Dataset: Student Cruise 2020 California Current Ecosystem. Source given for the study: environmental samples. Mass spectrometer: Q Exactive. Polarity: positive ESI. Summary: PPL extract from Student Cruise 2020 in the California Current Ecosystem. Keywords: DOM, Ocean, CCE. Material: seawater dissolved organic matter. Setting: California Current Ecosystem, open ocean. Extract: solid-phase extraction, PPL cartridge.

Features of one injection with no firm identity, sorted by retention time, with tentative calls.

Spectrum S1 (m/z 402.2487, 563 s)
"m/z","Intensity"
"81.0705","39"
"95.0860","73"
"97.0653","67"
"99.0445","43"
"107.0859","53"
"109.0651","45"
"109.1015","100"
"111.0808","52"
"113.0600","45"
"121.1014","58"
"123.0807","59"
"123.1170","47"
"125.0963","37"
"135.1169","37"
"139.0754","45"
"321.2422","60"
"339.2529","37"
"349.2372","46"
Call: Tentative composition C20H36NO7+. A better scan would help confirm this. Confidence 0.79.
Peak assignments: 81.0705 C6H9+ | 95.0860 C7H11+ | 97.0653 C6H9O+ | 99.0445 C5H7O2+ | 107.0859 C8H11+ | 109.0651 C7H9O+ | 109.1015 C8H13+ | 111.0808 C7H11O+ | 113.0600 C6H9O2+ | 139.0754 C8H11O2+

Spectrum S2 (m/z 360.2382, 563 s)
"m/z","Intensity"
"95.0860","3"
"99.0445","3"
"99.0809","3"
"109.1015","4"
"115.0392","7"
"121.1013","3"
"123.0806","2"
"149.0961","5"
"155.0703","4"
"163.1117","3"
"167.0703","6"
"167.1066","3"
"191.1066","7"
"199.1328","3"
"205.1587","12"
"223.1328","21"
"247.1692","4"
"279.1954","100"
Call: Ion C18H34NO6+, likely [M+NH4]+ of C18H30O6; structure open. Confidence 0.88.
Peak assignments: 115.0392 C5H7O3+ | 149.0961 C10H13O+ | 167.0703 C9H11O3+ (C9H23NO3 lost) | 191.1066 C12H15O2+ (C6H19NO4 lost) | 247.1692 C16H23O2+ (C2H11NO4 lost) | 279.1954 C17H27O3+ (CH7NO3 lost)

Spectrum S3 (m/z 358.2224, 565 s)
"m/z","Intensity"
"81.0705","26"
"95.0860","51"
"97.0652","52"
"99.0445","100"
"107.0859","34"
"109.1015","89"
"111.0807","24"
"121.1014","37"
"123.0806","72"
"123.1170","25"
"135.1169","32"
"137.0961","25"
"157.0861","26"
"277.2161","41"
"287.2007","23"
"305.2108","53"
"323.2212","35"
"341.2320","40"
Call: Ion C18H32NO6+, likely [M+NH4]+ of C18H28O6; structure open. Confidence 0.88.
Peak assignments: 81.0705 C6H9+ | 95.0860 C7H11+ | 97.0652 C6H9O+ | 99.0445 C5H7O2+ | 107.0859 C8H11+ | 109.1015 C8H13+ | 111.0807 C7H11O+ | 157.0861 C8H13O3+

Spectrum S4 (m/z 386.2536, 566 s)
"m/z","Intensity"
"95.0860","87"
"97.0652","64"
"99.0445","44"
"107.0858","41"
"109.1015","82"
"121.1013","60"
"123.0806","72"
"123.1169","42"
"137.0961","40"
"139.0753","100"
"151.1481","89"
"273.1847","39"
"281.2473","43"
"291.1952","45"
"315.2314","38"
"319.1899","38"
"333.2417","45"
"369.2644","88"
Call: Ion C20H36NO6+, likely [M+NH4]+ of C20H32O6; structure open. Confidence 0.84.
Peak assignments: 95.0860 C7H11+ | 97.0652 C6H9O+ | 99.0445 C5H7O2+ | 107.0858 C8H11+ | 109.1015 C8H13+ | 139.0753 C8H11O2+ | 151.1481 C11H19+

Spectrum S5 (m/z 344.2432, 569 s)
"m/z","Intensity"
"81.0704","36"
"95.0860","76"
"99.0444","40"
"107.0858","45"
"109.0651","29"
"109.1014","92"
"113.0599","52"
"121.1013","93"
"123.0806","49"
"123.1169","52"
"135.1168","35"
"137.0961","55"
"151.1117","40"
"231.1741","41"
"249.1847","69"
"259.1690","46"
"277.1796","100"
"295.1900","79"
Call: Ion C18H34NO5+, likely [M+NH4]+ of C18H30O5; structure open. Confidence 0.95.
Peak assignments: 81.0704 C6H9+ | 95.0860 C7H11+ | 99.0444 C5H7O2+ | 107.0858 C8H11+ | 109.0651 C7H9O+ | 109.1014 C8H13+ | 113.0599 C6H9O2+ | 151.1117 C10H15O+ (C8H19NO4 lost) | 231.1741 C16H23O+ (C2H11NO4 lost) | 249.1847 C16H25O2+ (C2H9NO3 lost)

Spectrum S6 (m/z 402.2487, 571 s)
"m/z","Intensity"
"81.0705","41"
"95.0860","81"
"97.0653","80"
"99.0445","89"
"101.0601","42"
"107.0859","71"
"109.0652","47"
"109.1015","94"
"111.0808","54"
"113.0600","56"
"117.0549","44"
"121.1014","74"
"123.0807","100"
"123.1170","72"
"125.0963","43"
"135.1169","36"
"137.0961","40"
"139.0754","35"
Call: Tentative composition C20H36NO7+. A better scan would help confirm this. Confidence 0.79.
Peak assignments: 81.0705 C6H9+ | 95.0860 C7H11+ | 97.0653 C6H9O+ | 99.0445 C5H7O2+ | 101.0601 C5H9O2+ | 107.0859 C8H11+ | 109.0652 C7H9O+ | 109.1015 C8H13+ | 111.0808 C7H11O+ | 113.0600 C6H9O2+ | 117.0549 C5H9O3+ | 139.0754 C8H11O2+

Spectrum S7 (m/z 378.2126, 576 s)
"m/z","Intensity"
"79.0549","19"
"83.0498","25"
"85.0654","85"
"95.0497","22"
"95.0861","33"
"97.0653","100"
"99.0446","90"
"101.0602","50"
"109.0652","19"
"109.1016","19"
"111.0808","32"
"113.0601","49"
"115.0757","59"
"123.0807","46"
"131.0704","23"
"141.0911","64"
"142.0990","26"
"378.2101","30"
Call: Tentative composition C17H32NO8+. Confidence 0.55.
Peak assignments: 79.0549 C6H7+ | 83.0498 C5H7O+ | 85.0654 C5H9O+ | 95.0497 C6H7O+ | 95.0861 C7H11+ | 97.0653 C6H9O+ | 99.0446 C5H7O2+ | 101.0602 C5H9O2+ | 109.0652 C7H9O+ | 109.1016 C8H13+ | 111.0808 C7H11O+ | 113.0601 C6H9O2+ | 115.0757 C6H11O2+ | 131.0704 C6H11O3+ | 141.0911 C8H13O2+ | 378.2101 C17H32NO8+ precursor

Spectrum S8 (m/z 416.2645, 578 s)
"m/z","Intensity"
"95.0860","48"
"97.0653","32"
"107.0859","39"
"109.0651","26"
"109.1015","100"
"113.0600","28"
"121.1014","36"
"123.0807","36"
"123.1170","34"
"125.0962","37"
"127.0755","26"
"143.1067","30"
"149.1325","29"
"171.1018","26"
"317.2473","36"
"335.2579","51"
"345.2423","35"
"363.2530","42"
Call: Ion C21H38NO7+, likely [M+NH4]+ of C21H34O7; structure open. Confidence 0.77.
Peak assignments: 95.0860 C7H11+ | 97.0653 C6H9O+ | 107.0859 C8H11+ | 109.0651 C7H9O+ | 109.1015 C8H13+ | 113.0600 C6H9O2+ | 127.0755 C7H11O2+ | 143.1067 C8H15O2+ | 149.1325 C11H17+ | 171.1018 C9H15O3+

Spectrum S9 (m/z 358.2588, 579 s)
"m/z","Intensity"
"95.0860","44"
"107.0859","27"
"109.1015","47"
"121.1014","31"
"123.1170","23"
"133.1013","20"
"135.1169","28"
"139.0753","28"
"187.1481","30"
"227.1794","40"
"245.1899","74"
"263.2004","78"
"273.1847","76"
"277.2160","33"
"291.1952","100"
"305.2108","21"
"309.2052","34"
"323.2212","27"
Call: Ion C19H36NO5+, likely [M+NH4]+ of C19H32O5; structure open. Confidence 0.95.
Peak assignments: 95.0860 C7H11+ | 107.0859 C8H11+ | 109.1015 C8H13+ | 139.0753 C8H11O2+ | 187.1481 C14H19+ (C5H17NO5 lost) | 227.1794 C17H23+ (C2H13NO5 lost) | 245.1899 C17H25O+ (C2H11NO4 lost) | 263.2004 C17H27O2+ (C2H9NO3 lost)

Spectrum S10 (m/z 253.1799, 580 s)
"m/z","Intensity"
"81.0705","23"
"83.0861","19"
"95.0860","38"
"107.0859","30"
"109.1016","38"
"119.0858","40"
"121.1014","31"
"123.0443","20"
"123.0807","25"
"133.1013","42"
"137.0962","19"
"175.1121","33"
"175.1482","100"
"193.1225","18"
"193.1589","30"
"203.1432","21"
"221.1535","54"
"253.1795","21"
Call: Ion C15H25O3+, likely [M+H]+ of C15H24O3; structure open. Confidence 0.83.
Peak assignments: 81.0705 C6H9+ (C9H16O3 lost) | 83.0861 C6H11+ (C9H14O3 lost) | 95.0860 C7H11+ (C8H14O3 lost) | 107.0859 C8H11+ (C7H14O3 lost) | 109.1016 C8H13+ (C7H12O3 lost) | 119.0858 C9H11+ (C6H14O3 lost) | 123.0443 C7H7O2+ (C8H18O lost) | 175.1121 C12H15O+ (C3H10O2 lost) | 175.1482 C13H19+ (C2H6O3 lost) | 193.1225 C12H17O2+ (C3H8O lost) | 193.1589 C13H21O+ (C2H4O2 lost) | 203.1432 C14H19O+ (CH6O2 lost) | 221.1535 C14H21O2+ (CH4O lost) | 253.1795 C15H25O3+ precursor
Possible structures for C15H24O3 [M+H]+ (probability): COC(=O)C1CCC2C(C)(C)CCCC2(C)C1=O, p=0.06 | COC(=O)C1C(=O)CCC2C(C)(C)CCCC12C, p=0.04 | other, p=0.90

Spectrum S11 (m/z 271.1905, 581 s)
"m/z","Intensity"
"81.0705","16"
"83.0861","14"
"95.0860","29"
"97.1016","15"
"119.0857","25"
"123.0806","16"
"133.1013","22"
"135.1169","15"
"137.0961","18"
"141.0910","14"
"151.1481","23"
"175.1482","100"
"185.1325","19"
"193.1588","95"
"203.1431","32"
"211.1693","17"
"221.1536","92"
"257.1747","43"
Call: Tentatively the lipid FA 14:2;O2 methyl ester (C15H26O4, [M+H]+). Confidence 0.54.
Peak assignments: 81.0705 C6H9+ (C9H18O4 lost) | 83.0861 C6H11+ (C9H16O4 lost) | 95.0860 C7H11+ (C8H16O4 lost) | 97.1016 C7H13+ (C8H14O4 lost) | 119.0857 C9H11+ (C6H16O4 lost) | 141.0910 C8H13O2+ (C7H14O2 lost) | 151.1481 C11H19+ (C4H8O4 lost) | 175.1482 C13H19+ (C2H8O4 lost) | 185.1325 C14H17+ (CH10O4 lost) | 193.1588 C13H21O+ (C2H6O3 lost) | 203.1431 C14H19O+ (CH8O3 lost) | 211.1693 C13H23O2+ (C2H4O2 lost) | 221.1536 C14H21O2+ (CH6O2 lost) | 257.1747 C14H25O4+ (CH2 lost)

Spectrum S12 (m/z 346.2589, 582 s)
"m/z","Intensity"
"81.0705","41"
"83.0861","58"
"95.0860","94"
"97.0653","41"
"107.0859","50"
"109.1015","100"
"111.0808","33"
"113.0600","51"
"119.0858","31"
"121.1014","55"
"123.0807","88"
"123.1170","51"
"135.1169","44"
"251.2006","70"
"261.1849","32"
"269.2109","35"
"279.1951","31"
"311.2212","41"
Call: Ion C18H36NO5+, likely [M+NH4]+ of C18H32O5; structure open. Confidence 0.85.
Peak assignments: 81.0705 C6H9+ | 83.0861 C6H11+ | 95.0860 C7H11+ | 97.0653 C6H9O+ | 107.0859 C8H11+ | 109.1015 C8H13+ | 111.0808 C7H11O+ | 113.0600 C6H9O2+ | 119.0858 C9H11+ | 251.2006 C16H27O2+ (C2H9NO3 lost) | 261.1849 C17H25O2+ (CH11NO3 lost)

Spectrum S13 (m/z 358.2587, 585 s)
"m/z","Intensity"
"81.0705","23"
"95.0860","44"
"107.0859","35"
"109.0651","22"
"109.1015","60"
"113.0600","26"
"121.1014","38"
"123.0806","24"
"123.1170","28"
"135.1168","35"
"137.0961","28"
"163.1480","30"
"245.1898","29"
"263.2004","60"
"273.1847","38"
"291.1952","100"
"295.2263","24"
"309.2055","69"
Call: Ion C19H36NO5+, likely [M+NH4]+ of C19H32O5; structure open. Confidence 0.99.
Peak assignments: 81.0705 C6H9+ | 95.0860 C7H11+ | 107.0859 C8H11+ | 109.0651 C7H9O+ | 109.1015 C8H13+ | 113.0600 C6H9O2+ | 163.1480 C12H19+ (C7H17NO5 lost) | 245.1898 C17H25O+ (C2H11NO4 lost) | 263.2004 C17H27O2+ (C2H9NO3 lost)

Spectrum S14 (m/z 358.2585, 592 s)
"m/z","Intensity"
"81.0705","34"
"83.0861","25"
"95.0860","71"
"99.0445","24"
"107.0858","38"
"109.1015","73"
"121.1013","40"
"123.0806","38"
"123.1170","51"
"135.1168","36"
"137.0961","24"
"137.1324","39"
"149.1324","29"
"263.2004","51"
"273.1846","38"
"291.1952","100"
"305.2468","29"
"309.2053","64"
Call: Ion C19H36NO5+, likely [M+NH4]+ of C19H32O5; structure open. Confidence 0.94.
Peak assignments: 81.0705 C6H9+ | 83.0861 C6H11+ | 95.0860 C7H11+ | 99.0445 C5H7O2+ | 107.0858 C8H11+ | 109.1015 C8H13+ | 137.1324 C10H17+ | 149.1324 C11H17+ | 263.2004 C17H27O2+ (C2H9NO3 lost)

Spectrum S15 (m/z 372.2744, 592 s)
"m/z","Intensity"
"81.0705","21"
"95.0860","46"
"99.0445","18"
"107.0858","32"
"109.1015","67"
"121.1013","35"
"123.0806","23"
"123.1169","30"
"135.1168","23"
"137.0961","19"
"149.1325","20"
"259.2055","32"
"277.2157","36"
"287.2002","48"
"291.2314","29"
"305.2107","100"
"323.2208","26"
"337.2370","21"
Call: Ion C20H38NO5+, likely [M+NH4]+ of C20H34O5; structure open. Confidence 0.97.
Peak assignments: 81.0705 C6H9+ | 95.0860 C7H11+ | 99.0445 C5H7O2+ | 107.0858 C8H11+ | 109.1015 C8H13+ | 149.1325 C11H17+ | 259.2055 C18H27O+ (C2H11NO4 lost)

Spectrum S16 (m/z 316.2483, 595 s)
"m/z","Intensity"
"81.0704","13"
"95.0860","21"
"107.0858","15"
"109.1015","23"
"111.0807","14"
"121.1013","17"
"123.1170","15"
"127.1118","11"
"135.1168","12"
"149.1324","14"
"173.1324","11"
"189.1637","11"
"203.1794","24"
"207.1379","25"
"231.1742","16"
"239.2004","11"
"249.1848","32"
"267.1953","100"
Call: Ion C17H34NO4+, likely [M+NH4]+ of C17H30O4; structure open. Confidence 0.92.
Peak assignments: 81.0704 C6H9+ | 95.0860 C7H11+ | 107.0858 C8H11+ | 109.1015 C8H13+ | 111.0807 C7H11O+ | 127.1118 C8H15O+ (C9H19NO3 lost) | 149.1324 C11H17+ (C6H17NO4 lost) | 173.1324 C13H17+ (C4H17NO4 lost) | 189.1637 C14H21+ (C3H13NO4 lost) | 203.1794 C15H23+ (C2H11NO4 lost) | 231.1742 C16H23O+ (CH11NO3 lost) | 239.2004 C15H27O2+ (C2H7NO2 lost) | 249.1848 C16H25O2+ (CH9NO2 lost)

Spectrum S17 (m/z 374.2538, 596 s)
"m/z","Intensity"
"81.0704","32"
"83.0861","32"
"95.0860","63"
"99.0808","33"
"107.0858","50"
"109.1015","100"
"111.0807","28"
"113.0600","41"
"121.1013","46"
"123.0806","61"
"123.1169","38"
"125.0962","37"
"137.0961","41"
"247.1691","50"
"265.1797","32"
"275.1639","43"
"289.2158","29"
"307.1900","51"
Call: Ion C19H36NO6+, likely [M+NH4]+ of C19H32O6; structure open. A better scan would help confirm this. Confidence 0.92.
Peak assignments: 81.0704 C6H9+ | 83.0861 C6H11+ | 95.0860 C7H11+ | 99.0808 C6H11O+ | 107.0858 C8H11+ | 109.1015 C8H13+ | 111.0807 C7H11O+ | 113.0600 C6H9O2+ | 247.1691 C16H23O2+ (C3H13NO4 lost) | 265.1797 C16H25O3+ (C3H11NO3 lost)

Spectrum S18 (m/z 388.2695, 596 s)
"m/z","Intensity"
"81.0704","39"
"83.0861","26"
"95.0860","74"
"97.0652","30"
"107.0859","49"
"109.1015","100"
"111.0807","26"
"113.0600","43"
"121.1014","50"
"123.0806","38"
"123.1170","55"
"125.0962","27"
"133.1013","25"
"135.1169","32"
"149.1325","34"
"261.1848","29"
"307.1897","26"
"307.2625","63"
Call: Ion C20H38NO6+, likely [M+NH4]+ of C20H34O6; structure open. Confidence 0.89.
Peak assignments: 81.0704 C6H9+ | 83.0861 C6H11+ | 95.0860 C7H11+ | 97.0652 C6H9O+ | 107.0859 C8H11+ | 109.1015 C8H13+ | 111.0807 C7H11O+ | 113.0600 C6H9O2+ | 149.1325 C11H17+ | 261.1848 C17H25O2+ (C3H13NO4 lost)

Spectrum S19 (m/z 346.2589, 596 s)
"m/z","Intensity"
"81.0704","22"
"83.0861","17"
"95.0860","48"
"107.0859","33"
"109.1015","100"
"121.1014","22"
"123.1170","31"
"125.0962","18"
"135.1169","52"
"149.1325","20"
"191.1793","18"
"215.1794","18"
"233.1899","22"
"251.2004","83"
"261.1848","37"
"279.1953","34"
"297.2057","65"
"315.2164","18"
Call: Ion C18H36NO5+, likely [M+NH4]+ of C18H32O5; structure open. Confidence 0.86.
Peak assignments: 81.0704 C6H9+ | 83.0861 C6H11+ | 95.0860 C7H11+ | 107.0859 C8H11+ | 109.1015 C8H13+ | 149.1325 C11H17+ (C7H19NO5 lost) | 215.1794 C16H23+ (C2H13NO5 lost) | 233.1899 C16H25O+ (C2H11NO4 lost) | 251.2004 C16H27O2+ (C2H9NO3 lost) | 261.1848 C17H25O2+ (CH11NO3 lost)

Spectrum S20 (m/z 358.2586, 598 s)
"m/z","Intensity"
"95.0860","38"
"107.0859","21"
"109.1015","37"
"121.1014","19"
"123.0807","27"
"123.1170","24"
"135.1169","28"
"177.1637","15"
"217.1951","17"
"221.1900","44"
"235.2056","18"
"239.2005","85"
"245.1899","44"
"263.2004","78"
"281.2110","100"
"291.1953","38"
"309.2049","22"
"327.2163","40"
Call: Ion C19H36NO5+, likely [M+NH4]+ of C19H32O5; structure open. Confidence 0.95.
Peak assignments: 95.0860 C7H11+ | 107.0859 C8H11+ | 109.1015 C8H13+ | 177.1637 C13H21+ (C6H15NO5 lost) | 217.1951 C16H25+ (C3H11NO5 lost) | 221.1900 C15H25O+ (C4H11NO4 lost) | 235.2056 C16H27O+ (C3H9NO4 lost) | 239.2005 C15H27O2+ (C4H9NO3 lost) | 245.1899 C17H25O+ (C2H11NO4 lost) | 263.2004 C17H27O2+ (C2H9NO3 lost)

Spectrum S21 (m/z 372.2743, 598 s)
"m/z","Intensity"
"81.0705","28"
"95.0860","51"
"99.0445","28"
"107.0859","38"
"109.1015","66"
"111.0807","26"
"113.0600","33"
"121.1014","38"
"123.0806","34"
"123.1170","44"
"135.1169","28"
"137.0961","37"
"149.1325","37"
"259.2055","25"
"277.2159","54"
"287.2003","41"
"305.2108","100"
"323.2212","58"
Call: Ion C20H38NO5+, likely [M+NH4]+ of C20H34O5; structure open. Confidence 0.97.
Peak assignments: 81.0705 C6H9+ | 95.0860 C7H11+ | 99.0445 C5H7O2+ | 107.0859 C8H11+ | 109.1015 C8H13+ | 111.0807 C7H11O+ | 113.0600 C6H9O2+ | 149.1325 C11H17+ | 259.2055 C18H27O+ (C2H11NO4 lost)

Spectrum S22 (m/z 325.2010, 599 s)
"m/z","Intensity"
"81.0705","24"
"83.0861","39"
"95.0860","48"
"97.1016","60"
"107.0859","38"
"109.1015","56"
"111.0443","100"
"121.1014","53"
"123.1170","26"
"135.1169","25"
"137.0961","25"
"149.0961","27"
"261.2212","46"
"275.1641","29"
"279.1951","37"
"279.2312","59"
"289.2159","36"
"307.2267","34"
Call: Ion C18H29O5+, likely [M+H]+ of C18H28O5; structure open. Confidence 0.74.
Peak assignments: 81.0705 C6H9+ | 83.0861 C6H11+ | 95.0860 C7H11+ | 97.1016 C7H13+ | 107.0859 C8H11+ | 109.1015 C8H13+ | 111.0443 C6H7O2+ | 149.0961 C10H13O+ (C8H16O4 lost) | 275.1641 C17H23O3+ (CH6O2 lost)

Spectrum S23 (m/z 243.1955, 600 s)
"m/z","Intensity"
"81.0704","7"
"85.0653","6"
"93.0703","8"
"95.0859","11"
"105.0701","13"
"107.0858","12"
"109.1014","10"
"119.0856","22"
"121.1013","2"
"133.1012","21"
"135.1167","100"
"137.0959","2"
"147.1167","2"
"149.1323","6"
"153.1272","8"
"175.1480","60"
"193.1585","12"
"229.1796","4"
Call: Ion C14H27O3+, likely [M+H]+ of C14H26O3; structure open. Confidence 0.87.
Peak assignments: 81.0704 C6H9+ (C8H18O3 lost) | 85.0653 C5H9O+ (C9H18O2 lost) | 93.0703 C7H9+ (C7H18O3 lost) | 95.0859 C7H11+ (C7H16O3 lost) | 105.0701 C8H9+ (C6H18O3 lost) | 107.0858 C8H11+ (C6H16O3 lost) | 109.1014 C8H13+ (C6H14O3 lost) | 119.0856 C9H11+ (C5H16O3 lost) | 149.1323 C11H17+ (C3H10O3 lost) | 153.1272 C10H17O+ (C4H10O2 lost) | 175.1480 C13H19+ (CH8O3 lost) | 193.1585 C13H21O+ (CH6O2 lost)

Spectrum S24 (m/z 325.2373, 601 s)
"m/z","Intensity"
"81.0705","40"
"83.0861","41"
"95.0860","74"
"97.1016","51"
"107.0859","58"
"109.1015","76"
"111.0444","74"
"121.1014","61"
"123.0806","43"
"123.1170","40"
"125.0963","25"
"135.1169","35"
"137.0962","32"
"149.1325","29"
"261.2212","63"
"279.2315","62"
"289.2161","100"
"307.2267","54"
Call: The ion is C19H33O4+. Confidence 1.00.
Peak assignments: 81.0705 C6H9+ | 83.0861 C6H11+ | 95.0860 C7H11+ | 97.1016 C7H13+ | 107.0859 C8H11+ | 109.1015 C8H13+ | 111.0444 C6H7O2+ | 149.1325 C11H17+ (C8H16O4 lost) | 261.2212 C18H29O+ (CH2O2 + H2O lost)

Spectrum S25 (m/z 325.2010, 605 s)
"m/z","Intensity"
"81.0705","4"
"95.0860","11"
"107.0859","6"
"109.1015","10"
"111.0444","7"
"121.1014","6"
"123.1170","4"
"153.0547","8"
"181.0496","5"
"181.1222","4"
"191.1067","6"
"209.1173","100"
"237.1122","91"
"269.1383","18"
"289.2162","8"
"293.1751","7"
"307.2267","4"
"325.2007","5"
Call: Ion C18H29O5+, likely [M+H]+ of C18H28O5; structure open. Confidence 0.81.
Peak assignments: 81.0705 C6H9+ | 95.0860 C7H11+ | 107.0859 C8H11+ | 109.1015 C8H13+ | 111.0444 C6H7O2+ | 153.0547 C8H9O3+ (C10H20O2 lost) | 181.0496 C9H9O4+ (C9H20O lost) | 181.1222 C11H17O2+ (C7H12O3 lost) | 191.1067 C12H15O2+ (C6H14O3 lost) | 209.1173 C12H17O3+ (C6H12O2 lost) | 237.1122 C13H17O4+ (C5H12O lost) | 269.1383 C14H21O5+ (C4H8 lost) | 293.1751 C17H25O4+ (CH4O lost) | 325.2007 C18H29O5+ precursor
